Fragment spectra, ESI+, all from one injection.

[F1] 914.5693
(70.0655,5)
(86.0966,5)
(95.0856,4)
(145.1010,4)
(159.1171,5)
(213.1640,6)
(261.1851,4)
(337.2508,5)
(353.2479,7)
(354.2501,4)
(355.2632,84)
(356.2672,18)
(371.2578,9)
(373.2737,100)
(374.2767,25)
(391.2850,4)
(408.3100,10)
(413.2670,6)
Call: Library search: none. No confident formula. Small ions: 86.0966 C5H12N+, 70.0655 C4H8N+. RT = 3.8 min

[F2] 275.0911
(93.0699,2)
(107.0491,3)
(121.0287,2)
(121.0648,63) C8H9O+
(122.0681,6)
(127.0389,6) C6H7O3+
(135.0441,2)
(149.0598,100) C9H9O2+
(150.0631,10)
(153.0546,6) C8H9O3+
(163.0390,9) C9H7O3+
(181.0495,8) C9H9O4+ (loss of C6H6O)
(191.0701,3)
(257.0807,3)
(275.0912,5) C15H15O5+ (precursor)
Call: [M+H]+ of C15H14O5; a weak lead is 5'-Hydroxy-O-desmethylangolensin, CC(C(=O)c1cc(O)c(O)cc1O)c1ccc(O)cc1 or something close to it. Class: Stilbenes. RT = 3.5 min.
Possible structures for C15H14O5 [M+H]+ (probability): 6'-Hydroxy-O-desmethylangolensin, CC(C(=O)c1c(O)cc(O)cc1O)c1ccc(O)cc1 (0.27); 3'-Hydroxy-O-desmethylangolensin, CC(C(=O)c1ccc(O)c(O)c1O)c1ccc(O)cc1 (0.17); 5'-Hydroxy-O-desmethylangolensin, CC(C(=O)c1cc(O)c(O)cc1O)c1ccc(O)cc1 (0.14); 2,5-dihydroxy-4-[1-(4-hydroxyphenyl)ethyl]benzoic acid, CC(c1ccc(O)cc1)c1cc(O)c(C(=O)O)cc1O (0.04); none of these (0.38)

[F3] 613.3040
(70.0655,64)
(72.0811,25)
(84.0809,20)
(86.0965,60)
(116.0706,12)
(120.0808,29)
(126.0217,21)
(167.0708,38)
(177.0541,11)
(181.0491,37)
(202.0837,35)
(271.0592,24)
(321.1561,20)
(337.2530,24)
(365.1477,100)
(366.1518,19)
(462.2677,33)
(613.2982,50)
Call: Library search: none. No confident formula. Small ions: 120.0808 C8H10N+, 116.0706 C5H10NO2+, 86.0965 C5H12N+, 84.0809 C5H10N+, 72.0811 C4H10N+, 70.0655 C4H8N+. Possible markers: 120.0808 (phenylalanine immonium), 86.0965 (leucine or isoleucine immonium), 84.0809 (lysine or pipecolate immonium). RT = 3.3 min

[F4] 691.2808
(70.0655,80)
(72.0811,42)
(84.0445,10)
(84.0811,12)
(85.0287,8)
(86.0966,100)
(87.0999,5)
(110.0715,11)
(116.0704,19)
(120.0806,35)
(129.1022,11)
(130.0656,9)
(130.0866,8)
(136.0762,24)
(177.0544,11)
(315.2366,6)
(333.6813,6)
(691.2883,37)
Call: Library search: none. No confident formula. Small ions: 136.0762 C8H10NO+, 130.0866 C6H12NO2+, 130.0656 C9H8N+, 120.0806 C8H10N+, 116.0704 C5H10NO2+, 86.0966 C5H12N+, 85.0287 C4H5O2+, 84.0811 C5H10N+, 84.0445 C4H6NO+, 72.0811 C4H10N+, 70.0655 C4H8N+. Possible markers: 136.0762 (tyrosine immonium), 120.0806 (phenylalanine immonium), 86.0966 (leucine or isoleucine immonium). RT = 3.0 min

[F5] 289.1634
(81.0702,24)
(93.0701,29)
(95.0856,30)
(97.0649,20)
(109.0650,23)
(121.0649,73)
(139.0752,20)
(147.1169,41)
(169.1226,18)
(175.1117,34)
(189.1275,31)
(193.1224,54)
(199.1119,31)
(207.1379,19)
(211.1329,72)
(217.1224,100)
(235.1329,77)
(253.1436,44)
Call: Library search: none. No confident formula. Losses from the precursor: 2 H2O to 253.1436, 3 H2O to 235.1329. Small ions: 147.1169 C11H15+, 109.0650 C7H9O+, 95.0856 C7H11+, 93.0701 C7H9+, 81.0702 C6H9+. RT = 2.7 min

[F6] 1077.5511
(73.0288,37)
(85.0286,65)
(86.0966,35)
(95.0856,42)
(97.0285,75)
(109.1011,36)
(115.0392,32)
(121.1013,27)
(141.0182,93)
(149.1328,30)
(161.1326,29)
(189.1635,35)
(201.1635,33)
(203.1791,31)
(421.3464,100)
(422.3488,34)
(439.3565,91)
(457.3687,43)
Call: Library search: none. No confident formula. Small ions: 161.1326 C12H17+, 149.1328 C11H17+, 121.1013 C9H13+, 115.0392 C5H7O3+, 109.1011 C8H13+, 95.0856 C7H11+, 86.0966 C5H12N+, 85.0286 C4H5O2+, 73.0288 C3H5O2+. Possible markers: 86.0966 (leucine or isoleucine immonium). RT = 3.1 min

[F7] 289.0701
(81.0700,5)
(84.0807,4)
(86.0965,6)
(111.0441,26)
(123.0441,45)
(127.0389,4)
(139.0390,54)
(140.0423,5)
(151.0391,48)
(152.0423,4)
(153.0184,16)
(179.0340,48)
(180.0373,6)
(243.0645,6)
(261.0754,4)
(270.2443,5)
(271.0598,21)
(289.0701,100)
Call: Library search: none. No confident formula. Losses from the precursor: H2O to 271.0598, CH2O2 to 243.0645. Small ions: 86.0965 C5H12N+, 84.0807 C5H10N+, 81.0700 C6H9+. RT = 3.1 min

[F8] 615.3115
(70.0654,15) C4H8N+
(86.0965,18) C5H12N+
(95.0855,10) C7H11+
(146.0578,13) C7H9NNaO+
(148.0734,29) C7H11NNaO+
(189.0759,11)
(190.0839,33) C9H13NNaO2+
(202.0839,100) C10H13NNaO2+
(313.1516,30)
(315.1661,15)
(325.1517,29)
(365.1473,25)
(366.1527,41)
(367.1579,14)
(490.2324,25)
(491.2367,24) C26H34N3NaO5+•
(492.2451,15) C26H35N3NaO5+
(615.3151,73) C33H44N4NaO6+ (precursor)
Call: [M+Na]+ of C33H44N4O6; best candidate, uncertain: Urobilinogen, CCC1=C(C)C(Cc2[nH]c(Cc3[nH]c(CC4NC(=O)C(C)=C4CC)c(C)c3CCC(=O)O)c(CCC(=O)O)c2C)NC1=O. Class: Tetrapyrroles and derivatives. RT = 3.2 min.
Possible structures for C33H44N4O6 [M+Na]+ (probability): Urobilinogen, CCC1=C(C)C(Cc2[nH]c(Cc3[nH]c(CC4NC(=O)C(C)=C4CC)c(C)c3CCC(=O)O)c(CCC(=O)O)c2C)NC1=O (0.62); CCC1=C(C)C(Cc2[nH]c(Cc3[nH]c(CC4NC(=O)C(CC)=C4C)c(C)c3CCC(=O)O)c(CCC(=O)O)c2C)NC1=O (0.04); none of these (0.34)

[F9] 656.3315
(70.0655,29) C4H8N+
(72.0810,16) C4H10N+
(74.0603,17) C3H8NO+
(85.0287,25) C4H5O2+
(86.0966,71) C5H12N+
(97.0283,24) C5H5O2+
(110.0712,14) C5H8N3+
(120.0808,100) C8H10N+
(127.0390,19) C6H7O3+
(136.0758,40) C8H10NO+
(145.0497,17) C6H9O4+
(187.1442,55) C9H19N2O2+
(205.0472,42) C9H7N3O3+•
(215.1389,26) C10H19N2O3+
(249.1237,40) C13H17N2O3+
(277.1179,49) C14H17N2O4+
(360.1572,24)
(378.1665,27) C18H24N3O6+
Call: Ion C33H46N5O9+, likely [M+H]+ of C33H45N5O9; structure open. Class: Carboxylic acids and derivatives. This scan alone may not settle the call. RT = 3.1 min.
Possible structures for C33H45N5O9 [M+H]+ (probability): CCC(C)C(NC(=O)C(NC(=O)C(CCC(=O)O)NC(=O)C(N)Cc1ccccc1)C(C)O)C(=O)NC(Cc1ccccc1)C(=O)O (in silico) (0.06); CC(C)CC(NC(=O)C(NC(=O)C(CCC(=O)O)NC(=O)C(N)Cc1ccccc1)C(C)O)C(=O)NC(Cc1ccccc1)C(=O)O (in silico) (0.05); none of these (0.89)

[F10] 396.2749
(67.0547,2) C5H7+
(69.0704,2) C5H9+
(70.0655,3)
(72.0812,5)
(81.0699,3) C6H9+
(84.0811,2)
(86.0966,2)
(93.0701,2) C7H9+
(95.0856,3) C7H11+
(107.0856,2) C8H11+
(109.1014,3) C8H13+
(238.1424,2) C13H20NO3+
(344.2599,2)
(361.2851,3)
(377.2308,2)
(379.2484,2) C22H35O5+ (loss of NH3)
(379.2969,4)
(396.2737,100) C22H38NO5+ (precursor)
Call: Tentative composition C22H38NO5+. RT = 3.3 min

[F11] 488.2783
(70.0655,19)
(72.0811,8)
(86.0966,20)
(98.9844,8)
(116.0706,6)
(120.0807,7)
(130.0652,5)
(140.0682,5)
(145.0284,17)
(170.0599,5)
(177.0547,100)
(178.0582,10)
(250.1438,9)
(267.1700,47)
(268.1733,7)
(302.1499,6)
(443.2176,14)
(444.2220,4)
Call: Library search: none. No confident formula. Small ions: 120.0807 C8H10N+, 116.0706 C5H10NO2+, 86.0966 C5H12N+, 72.0811 C4H10N+, 70.0655 C4H8N+. Possible markers: 86.0966 (leucine or isoleucine immonium), 70.0655 (proline immonium). RT = 3.1 min

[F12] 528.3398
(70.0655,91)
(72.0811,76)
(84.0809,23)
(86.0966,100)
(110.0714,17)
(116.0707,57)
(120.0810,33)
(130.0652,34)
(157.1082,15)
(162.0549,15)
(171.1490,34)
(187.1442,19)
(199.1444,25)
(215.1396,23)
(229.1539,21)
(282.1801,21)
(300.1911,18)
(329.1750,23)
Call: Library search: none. No confident formula. Small ions: 130.0652 C9H8N+, 120.0810 C8H10N+, 116.0707 C5H10NO2+, 86.0966 C5H12N+, 84.0809 C5H10N+, 72.0811 C4H10N+, 70.0655 C4H8N+. Possible markers: 130.0652 (indole methylene), 120.0810 (phenylalanine immonium), 86.0966 (leucine or isoleucine immonium). RT = 2.7 min

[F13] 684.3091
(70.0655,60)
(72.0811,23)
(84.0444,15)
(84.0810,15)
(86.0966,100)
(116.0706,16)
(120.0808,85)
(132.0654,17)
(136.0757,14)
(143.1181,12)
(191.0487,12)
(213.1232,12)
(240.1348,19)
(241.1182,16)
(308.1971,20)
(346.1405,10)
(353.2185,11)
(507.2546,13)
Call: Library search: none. No confident formula. Small ions: 132.0654 C5H10NO3+, 120.0808 C8H10N+, 116.0706 C5H10NO2+, 86.0966 C5H12N+, 84.0810 C5H10N+, 84.0444 C4H6NO+, 72.0811 C4H10N+, 70.0655 C4H8N+. Possible markers: 120.0808 (phenylalanine immonium), 86.0966 (leucine or isoleucine immonium), 84.0810 (lysine or pipecolate immonium). RT = 2.6 min

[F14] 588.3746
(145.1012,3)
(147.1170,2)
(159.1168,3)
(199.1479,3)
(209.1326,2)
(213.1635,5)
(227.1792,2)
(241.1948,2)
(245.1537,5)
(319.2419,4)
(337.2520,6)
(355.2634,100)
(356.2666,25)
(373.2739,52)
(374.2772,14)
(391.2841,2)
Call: Ion C30H54NO10+, likely [M+NH4]+ of C30H50O10; structure open. Some main peaks are unassigned, so the spectrum may be mixed. RT = 3.9 min

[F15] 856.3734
(70.0655,31)
(72.0810,13)
(84.0809,9)
(85.0286,23) C4H5O2+
(86.0966,12)
(131.0497,8) C9H7O+
(141.0185,13) C6H5O4+
(167.0704,64) C9H11O3+
(173.0589,10) C11H9O2+
(177.0553,10) C10H9O3+
(181.0494,34) C9H9O4+
(191.0704,24) C11H11O3+
(205.0859,26) C12H13O3+
(219.0510,10) C8H11O7+
(247.0963,10) C14H15O4+
(369.2247,100)
(416.1485,10) C25H22NO5+
(417.1539,29) C22H25O8+
Call: Composition C44H58NO16+; not identified further. This scan alone may not settle the call. RT = 3.7 min

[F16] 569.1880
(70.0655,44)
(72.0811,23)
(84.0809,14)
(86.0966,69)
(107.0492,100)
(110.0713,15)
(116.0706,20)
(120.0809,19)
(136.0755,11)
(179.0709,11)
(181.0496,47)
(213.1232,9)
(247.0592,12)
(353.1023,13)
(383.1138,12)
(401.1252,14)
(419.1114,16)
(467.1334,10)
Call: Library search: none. No confident formula. Small ions: 120.0809 C8H10N+, 116.0706 C5H10NO2+, 86.0966 C5H12N+, 84.0809 C5H10N+, 72.0811 C4H10N+, 70.0655 C4H8N+. Possible markers: 120.0809 (phenylalanine immonium), 86.0966 (leucine or isoleucine immonium), 70.0655 (proline immonium). RT = 2.8 min

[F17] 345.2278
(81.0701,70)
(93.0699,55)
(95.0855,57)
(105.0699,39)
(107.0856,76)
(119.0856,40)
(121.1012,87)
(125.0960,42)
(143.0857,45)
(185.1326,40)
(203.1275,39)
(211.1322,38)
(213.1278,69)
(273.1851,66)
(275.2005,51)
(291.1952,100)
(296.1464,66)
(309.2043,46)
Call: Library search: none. No confident formula. Losses from the precursor: 3 H2O to 291.1952. Small ions: 143.0857 C11H11+, 121.1012 C9H13+, 119.0856 C9H11+, 107.0856 C8H11+, 105.0699 C8H9+, 95.0855 C7H11+, 93.0699 C7H9+, 81.0701 C6H9+. RT = 3.5 min

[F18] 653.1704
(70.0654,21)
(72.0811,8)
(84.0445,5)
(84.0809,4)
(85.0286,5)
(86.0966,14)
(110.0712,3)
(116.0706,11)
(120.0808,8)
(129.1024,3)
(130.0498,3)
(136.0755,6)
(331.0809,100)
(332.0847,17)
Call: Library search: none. No confident formula. Small ions: 120.0808 C8H10N+, 116.0706 C5H10NO2+, 86.0966 C5H12N+, 72.0811 C4H10N+, 70.0654 C4H8N+. Possible markers: 70.0654 (proline immonium). RT = 2.8 min

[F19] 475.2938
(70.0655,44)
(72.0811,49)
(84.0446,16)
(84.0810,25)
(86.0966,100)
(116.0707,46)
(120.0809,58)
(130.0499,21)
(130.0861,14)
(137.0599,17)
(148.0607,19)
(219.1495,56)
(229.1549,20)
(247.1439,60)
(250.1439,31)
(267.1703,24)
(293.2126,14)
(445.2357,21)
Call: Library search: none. No confident formula. Small ions: 130.0499 C5H8NO3+, 120.0809 C8H10N+, 116.0707 C5H10NO2+, 86.0966 C5H12N+, 84.0810 C5H10N+, 84.0446 C4H6NO+, 72.0811 C4H10N+, 70.0655 C4H8N+. Possible markers: 120.0809 (phenylalanine immonium), 86.0966 (leucine or isoleucine immonium), 84.0810 (lysine or pipecolate immonium). RT = 2.8 min

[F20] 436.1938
(70.0656,38) C4H8N+
(81.0700,16) C6H9+
(84.0809,27) C5H10N+
(86.0965,50) C5H12N+
(93.0698,18) C7H9+
(95.0854,18) C7H11+
(107.0489,16) C7H7O+
(116.0709,28) C5H10NO2+
(120.0806,24) C8H10N+
(121.1010,18) C9H13+
(123.0552,89)
(137.0594,18) C8H9O2+
(149.0597,19) C9H9O2+
(151.0388,16) C8H7O3+
(167.0698,18) C9H11O3+
(181.0496,17) C9H9O4+
(209.0806,19) C11H13O4+
(436.1913,100)
Call: Tentative composition C22H30NO8+. This scan alone may not settle the call. RT = 3.0 min

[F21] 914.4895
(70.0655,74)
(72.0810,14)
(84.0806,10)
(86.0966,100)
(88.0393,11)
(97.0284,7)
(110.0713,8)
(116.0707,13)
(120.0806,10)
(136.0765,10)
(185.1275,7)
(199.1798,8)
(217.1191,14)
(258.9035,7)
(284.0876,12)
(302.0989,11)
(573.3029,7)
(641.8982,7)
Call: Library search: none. No confident formula. Small ions: 136.0765 C8H10NO+, 120.0806 C8H10N+, 116.0707 C5H10NO2+, 88.0393 C3H6NO2+, 86.0966 C5H12N+, 84.0806 C5H10N+, 72.0810 C4H10N+, 70.0655 C4H8N+. Possible markers: 86.0966 (leucine or isoleucine immonium), 70.0655 (proline immonium). RT = 2.7 min

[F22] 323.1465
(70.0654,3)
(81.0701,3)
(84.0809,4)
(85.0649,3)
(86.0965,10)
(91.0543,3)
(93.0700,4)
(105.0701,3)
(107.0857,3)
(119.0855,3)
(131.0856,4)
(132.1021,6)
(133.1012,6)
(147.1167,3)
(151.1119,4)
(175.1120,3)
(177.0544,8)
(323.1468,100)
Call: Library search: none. No confident formula. Small ions: 147.1167 C11H15+, 133.1012 C10H13+, 131.0856 C10H11+, 119.0855 C9H11+, 107.0857 C8H11+, 105.0701 C8H9+, 93.0700 C7H9+, 91.0543 C7H7+, 86.0965 C5H12N+, 84.0809 C5H10N+, 81.0701 C6H9+, 70.0654 C4H8N+. Possible markers: 91.0543 (benzyl or tropylium), 86.0965 (leucine or isoleucine immonium), 84.0809 (lysine or pipecolate immonium). RT = 3.0 min

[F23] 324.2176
(81.0702,23) C6H9+
(83.0492,23) C5H7O+
(84.0809,19) C5H10N+
(86.0965,100) C5H12N+
(91.0542,20) C7H7+
(93.0700,20) C7H9+
(105.0700,28) C8H9+
(107.0858,18) C8H11+
(123.1170,34) C9H15+
(131.0854,28) C10H11+
(132.1019,42) C6H14NO2+
(133.1010,70) C10H13+
(135.1167,20) C10H15+
(147.1169,41) C11H15+
(151.1117,25) C10H15O+
(175.1120,27) C12H15O+
(193.1221,21) C12H17O2+
(222.0223,33)
Call: Likely JA-L-Ile, CCC=CCC1C(=O)CCC1CC(=O)NC(C(=O)O)C(C)CC or a close isomer (C18H29NO4, [M+H]+). Class: Carboxylic acids and derivatives. RT = 2.7 min.
Possible structures for C18H29NO4 [M+H]+ (probability): JA-L-Ile, CCC=CCC1C(=O)CCC1CC(=O)NC(C(=O)O)C(C)CC (0.88); CCC=CCC1C(=O)CCC1CC(=O)NC(CC(C)C)C(=O)O (0.03); none of these (0.09)

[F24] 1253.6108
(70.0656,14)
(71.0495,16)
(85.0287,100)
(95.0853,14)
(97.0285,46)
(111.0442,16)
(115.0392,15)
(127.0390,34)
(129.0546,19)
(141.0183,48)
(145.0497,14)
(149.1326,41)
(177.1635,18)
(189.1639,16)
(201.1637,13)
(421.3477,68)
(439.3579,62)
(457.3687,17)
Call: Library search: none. No confident formula. Small ions: 149.1326 C11H17+, 115.0392 C5H7O3+, 95.0853 C7H11+, 85.0287 C4H5O2+, 71.0495 C4H7O+, 70.0656 C4H8N+. RT = 2.9 min

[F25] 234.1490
(56.9654,12)
(81.0700,10) C6H9+
(86.0966,6) C5H12N+
(95.0856,6) C7H11+
(105.0700,6) C8H9+
(107.0855,10) C8H11+
(119.0854,6) C9H11+
(148.0754,16) C9H10NO+ (loss of C5H10O)
(171.0331,11)
(175.0750,6) C11H11O2+ (loss of C3H9N)
(176.1077,22) C11H14NO+ (loss of C3H6O)
(179.1074,11) C11H15O2+ (loss of C3H5N)
(188.1067,6) C12H14NO+ (loss of C2H6O)
(189.0437,23)
(192.1385,14) C12H18NO+ (loss of C2H2O)
(216.1395,22) C14H18NO+ (loss of H2O)
(217.1590,24)
(234.1489,100) C14H20NO2+ (precursor)
Call: Tentative composition C14H20NO2+. RT = 2.8 min

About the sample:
Species: Mus musculus
Instrument: Q Exactive
Preparation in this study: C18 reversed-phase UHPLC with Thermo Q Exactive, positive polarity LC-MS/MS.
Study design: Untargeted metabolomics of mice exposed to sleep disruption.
Treatment: sleep disruption (group not specified)
Method: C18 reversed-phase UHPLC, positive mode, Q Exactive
Strain: C57BL/6N
Study: ONR MouseStudy
Accession: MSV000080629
